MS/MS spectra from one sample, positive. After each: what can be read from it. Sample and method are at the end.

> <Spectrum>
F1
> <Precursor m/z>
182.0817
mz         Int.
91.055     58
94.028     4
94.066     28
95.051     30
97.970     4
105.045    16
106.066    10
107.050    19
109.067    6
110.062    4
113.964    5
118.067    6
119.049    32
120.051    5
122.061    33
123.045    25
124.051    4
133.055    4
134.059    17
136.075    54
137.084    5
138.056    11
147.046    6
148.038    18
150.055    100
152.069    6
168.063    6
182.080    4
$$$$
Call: Ion formula probably C9H12NO3+. This scan alone may not settle the call. RT 23 s.
Annotated peaks: 182.080 = C9H12NO3+ (precursor) | 150.055 = C8H8NO2+ (CH4O lost) | 147.046 = C9H7O2+ (H2O + NH3 lost) | 138.056 = C7H8NO2+ (C2H4O lost) | 136.075 = C8H10NO+ (CH2O2 lost) | 123.045 = C7H7O2+ (C2H5NO lost) | 122.061 = C7H8NO+ (C2H4O2 lost) | 119.049 = C8H7O+ (CH5NO2 lost) | 118.067 = C8H8N+ (CH2O2 + H2O lost) | 109.067 = C7H9O+ (C2H3NO2 lost) | 107.050 = C7H7O+ (C2H5NO2 lost) | 106.066 = C7H8N+ (C2H4O3 lost) | 95.051 = C6H7O+ (C3H5NO2 lost) | 94.066 = C6H8N+ (C3H4O3 lost) | 91.055 = C7H7+ (C2H5NO3 lost)

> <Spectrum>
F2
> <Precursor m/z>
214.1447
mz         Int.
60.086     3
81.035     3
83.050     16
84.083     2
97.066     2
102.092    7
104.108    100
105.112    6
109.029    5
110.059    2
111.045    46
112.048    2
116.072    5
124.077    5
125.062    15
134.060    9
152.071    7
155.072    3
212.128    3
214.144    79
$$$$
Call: Likely formula C11H19NO3 ([M+H]+, ion C11H20NO3+). RT 27 s.
Annotated peaks: 214.144 = C11H20NO3+ (precursor) | 152.071 = C8H10NO2+ (C3H10O lost) | 134.060 = C8H8NO+ (C3H12O2 lost) | 124.077 = C7H10NO+ (C4H10O2 lost) | 116.072 = C5H10NO2+ (C6H10O lost) | 111.045 = C6H7O2+ (C5H13NO lost) | 109.029 = C6H5O2+ (C5H15NO lost) | 104.108 = C5H14NO+ (C6H6O2 lost) | 102.092 = C5H12NO+ (C6H8O2 lost) | 83.050 = C5H7O+ (C6H13NO2 lost)

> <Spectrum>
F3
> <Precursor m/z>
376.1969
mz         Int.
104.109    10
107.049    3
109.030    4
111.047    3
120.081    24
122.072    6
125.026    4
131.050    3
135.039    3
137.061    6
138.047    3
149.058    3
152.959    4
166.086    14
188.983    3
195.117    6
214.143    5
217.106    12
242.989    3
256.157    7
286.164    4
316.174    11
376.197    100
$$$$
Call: Tentative formulas, best first: C17H30NO8+ (score 0.42, explains 79%). Mass differences fit C2H4O2 to 316.174, C6H10O5 to 214.143. RT 31 s.

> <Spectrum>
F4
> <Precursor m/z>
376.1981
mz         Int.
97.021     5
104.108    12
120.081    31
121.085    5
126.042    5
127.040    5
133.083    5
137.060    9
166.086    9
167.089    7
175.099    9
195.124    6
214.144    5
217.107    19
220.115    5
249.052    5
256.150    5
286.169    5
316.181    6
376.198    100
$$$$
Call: Mass differences fit C6H10O5 to 214.144. Low-mass fragments fit 104.108 C5H14NO+. RT 33 s.

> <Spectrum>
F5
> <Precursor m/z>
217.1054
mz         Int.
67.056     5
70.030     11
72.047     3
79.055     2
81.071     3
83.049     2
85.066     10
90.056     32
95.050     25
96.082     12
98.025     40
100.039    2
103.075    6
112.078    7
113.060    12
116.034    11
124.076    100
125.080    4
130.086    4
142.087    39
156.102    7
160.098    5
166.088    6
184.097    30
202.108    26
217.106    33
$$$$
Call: Low-mass fragments fit 96.082 C6H10N+. RT 34 s.

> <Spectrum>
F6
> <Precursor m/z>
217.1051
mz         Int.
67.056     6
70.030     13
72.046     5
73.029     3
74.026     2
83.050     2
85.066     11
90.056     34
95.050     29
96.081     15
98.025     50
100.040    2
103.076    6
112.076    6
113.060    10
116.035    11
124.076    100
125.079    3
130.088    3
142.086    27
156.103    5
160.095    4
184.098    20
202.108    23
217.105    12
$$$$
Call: Low-mass fragments fit 96.081 C6H10N+, 72.046 C3H6NO+, 67.056 C5H7+. RT 38 s.

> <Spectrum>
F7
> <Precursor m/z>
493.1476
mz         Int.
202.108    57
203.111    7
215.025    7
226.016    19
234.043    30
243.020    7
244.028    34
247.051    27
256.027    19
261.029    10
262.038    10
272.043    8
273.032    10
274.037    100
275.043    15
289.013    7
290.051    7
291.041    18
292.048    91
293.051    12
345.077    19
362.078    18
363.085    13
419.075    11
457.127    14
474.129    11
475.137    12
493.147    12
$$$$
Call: Tentative formulas, best first: C22H25N2O11+ (score 0.35, explains 100%). Mass differences fit H2O to 475.137, 2 H2O to 457.127. RT 39 s.

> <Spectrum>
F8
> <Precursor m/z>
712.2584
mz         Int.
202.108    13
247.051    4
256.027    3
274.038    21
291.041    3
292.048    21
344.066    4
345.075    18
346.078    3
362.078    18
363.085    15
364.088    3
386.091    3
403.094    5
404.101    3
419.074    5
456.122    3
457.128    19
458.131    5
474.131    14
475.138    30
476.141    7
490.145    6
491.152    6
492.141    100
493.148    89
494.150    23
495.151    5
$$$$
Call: Tentative formulas, best first: C29H47NO17P+ (score 0.15, explains 100%). RT 39 s.

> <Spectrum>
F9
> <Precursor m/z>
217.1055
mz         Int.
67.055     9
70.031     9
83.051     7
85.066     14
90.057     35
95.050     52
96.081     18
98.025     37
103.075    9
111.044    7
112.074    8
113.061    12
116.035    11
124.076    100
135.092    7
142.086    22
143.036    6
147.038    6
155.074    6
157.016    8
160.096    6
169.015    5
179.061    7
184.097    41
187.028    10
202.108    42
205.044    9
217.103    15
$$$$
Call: Low-mass fragments fit 67.055 C5H7+. RT 42 s.

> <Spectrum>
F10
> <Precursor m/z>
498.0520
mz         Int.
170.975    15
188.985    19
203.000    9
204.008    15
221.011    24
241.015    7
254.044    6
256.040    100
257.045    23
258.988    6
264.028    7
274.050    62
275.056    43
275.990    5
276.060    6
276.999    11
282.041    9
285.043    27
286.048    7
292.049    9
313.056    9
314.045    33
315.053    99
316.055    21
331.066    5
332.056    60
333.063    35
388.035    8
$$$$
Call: Tentative formulas, best first: C20H20NO10S2+ (score 0.23, explains 100%). RT 42 s.

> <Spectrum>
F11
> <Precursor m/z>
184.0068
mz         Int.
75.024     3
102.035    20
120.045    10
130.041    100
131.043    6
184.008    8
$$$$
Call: The ion is C7H6NO3S+. Some main peaks are unassigned, so the spectrum may be mixed. RT 43 s.

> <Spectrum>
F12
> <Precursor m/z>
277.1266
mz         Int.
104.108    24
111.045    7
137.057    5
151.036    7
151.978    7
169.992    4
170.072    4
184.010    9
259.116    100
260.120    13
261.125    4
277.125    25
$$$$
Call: Mass differences fit H2O to 259.116. Low-mass fragments fit 104.108 C5H14NO+. RT 49 s.

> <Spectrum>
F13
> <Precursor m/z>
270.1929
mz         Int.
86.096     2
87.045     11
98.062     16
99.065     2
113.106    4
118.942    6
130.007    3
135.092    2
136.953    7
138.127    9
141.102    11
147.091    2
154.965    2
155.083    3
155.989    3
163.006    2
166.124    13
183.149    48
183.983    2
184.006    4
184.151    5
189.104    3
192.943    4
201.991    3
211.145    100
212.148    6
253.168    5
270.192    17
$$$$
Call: Tentatively cyclo(L-Leu-Arg), CC(C)CC1NC(=O)C(CCCNC(=N)N)NC1=O or a related isomer (C12H23N5O2, [M+H]+). Likely class: Carboxylic acids and derivatives. RT 52 s.
Annotated peaks: 270.192 = C12H24N5O2+ (precursor) | 253.168 = C12H21N4O2+ (NH3 lost) | 211.145 = C11H19N2O2+ (CH5N3 lost) | 183.149 = C10H19N2O+ (C2H5N3O lost) | 166.124 = C10H16NO+ (C2H8N4O lost) | 138.127 = C9H16N+ (C3H8N4O2 lost) | 98.062 = C5H8NO+ (C7H16N4O lost) | 87.045 = C4H7O2+ (C8H17N5 lost)
Possible structures for C12H23N5O2 [M+H]+ (probability): 0.44 cyclo(L-Leu-Arg), CC(C)CC1NC(=O)C(CCCNC(=N)N)NC1=O | 0.07 CCC(C)C1NC(=O)C(CCCNC(=N)N)NC1=O (in silico) | 0.49 not listed

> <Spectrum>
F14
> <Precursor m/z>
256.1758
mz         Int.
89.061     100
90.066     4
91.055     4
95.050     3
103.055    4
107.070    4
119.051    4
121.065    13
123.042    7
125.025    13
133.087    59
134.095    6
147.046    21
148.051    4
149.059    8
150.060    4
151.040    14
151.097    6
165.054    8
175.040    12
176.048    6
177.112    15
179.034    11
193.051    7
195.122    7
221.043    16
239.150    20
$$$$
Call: Ion formula probably C10H26NO6+. RT 60 s.
Annotated peaks: 239.150 = C10H23O6+ (NH3 lost) | 195.122 = C8H19O5+ (C2H7NO lost) | 177.112 = C8H17O4+ (C2H9NO2 lost) | 151.097 = C6H15O4+ (C4H11NO2 lost) | 133.087 = C6H13O3+ (C4H13NO3 lost) | 121.065 = C8H9O+ (C2H17NO5 lost) | 119.051 = C8H7O+ (C2H19NO5 lost) | 107.070 = C4H11O3+ (C6H15NO3 lost) | 103.055 = C8H7+ (C2H19NO6 lost) | 89.061 = C4H9O2+ (C6H17NO4 lost)
Possible structures for C10H22O6 [M+NH4]+ (probability): 0.41 pentaethylene glycol, OCCOCCOCCOCCOCCO | 0.59 not listed

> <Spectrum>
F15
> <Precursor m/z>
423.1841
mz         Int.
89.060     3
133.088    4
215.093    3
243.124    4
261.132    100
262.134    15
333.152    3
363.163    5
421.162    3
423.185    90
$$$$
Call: Tentative formulas, best first: C21H28KN4O3+ (score 0.56, explains 100%); C22H31O6S+ (score 0.17, explains 94%); C25H27O6+ (score 0.16, explains 94%). If right, neutral C21H28N4O3, [M+K]+. RT 88 s.

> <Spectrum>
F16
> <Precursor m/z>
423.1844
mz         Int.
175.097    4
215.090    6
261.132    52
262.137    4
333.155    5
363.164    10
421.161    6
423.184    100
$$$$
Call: Tentative formulas, best first: C22H31O6S+ (score 0.35, explains 88%); C23H27N4O2S+ (score 0.08, explains 88%). Mass differences fit C2H4O2 to 363.164, C6H10O5 to 261.132. RT 93 s.

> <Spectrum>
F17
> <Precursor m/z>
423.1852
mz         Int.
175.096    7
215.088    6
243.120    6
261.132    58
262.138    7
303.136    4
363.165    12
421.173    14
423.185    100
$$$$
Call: Mass differences fit C2H4O2 to 363.165, C6H10O5 to 261.132, C6H12O6 to 243.120. RT 95 s.

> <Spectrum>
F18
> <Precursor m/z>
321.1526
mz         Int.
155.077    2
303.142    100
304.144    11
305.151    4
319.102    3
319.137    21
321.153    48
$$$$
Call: Tentative formulas, best first: C18H25O3S+ (score 0.25, explains 63%). Mass differences fit H2O to 303.142. RT 112 s.

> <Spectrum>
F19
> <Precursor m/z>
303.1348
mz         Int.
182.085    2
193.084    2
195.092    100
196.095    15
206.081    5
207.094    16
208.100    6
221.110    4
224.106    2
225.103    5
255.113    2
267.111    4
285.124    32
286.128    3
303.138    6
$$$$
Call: [M+H]+ of C16H18N2O4; best candidate, uncertain: Aspergillspin B, OCC(O)C(O)CC(O)c1nccc2c1[nH]c1ccccc12. Likely class: Harmala alkaloids. RT 145 s.
Annotated peaks: 303.138 = C16H19N2O4+ (precursor) | 285.124 = C16H17N2O3+ (H2O lost) | 267.111 = C16H15N2O2+ (2 H2O lost) | 225.103 = C14H13N2O+ (C2H6O3 lost) | 207.094 = C14H11N2+ (C2H8O4 lost) | 206.081 = C11H12NO3+ (C5H7NO lost) | 195.092 = C13H11N2+ (C3H8O4 lost)
Possible structures for C16H18N2O4 [M+H]+ (probability): 0.63 Aspergillspin B, OCC(O)C(O)CC(O)c1nccc2c1[nH]c1ccccc12 | 0.37 not listed

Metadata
Source given for the study: food metagenome
Instrument: maXis
Sample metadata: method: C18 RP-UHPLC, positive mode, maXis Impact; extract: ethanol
Data set: GFOP - Food - Plate8 normalLQ
Keywords: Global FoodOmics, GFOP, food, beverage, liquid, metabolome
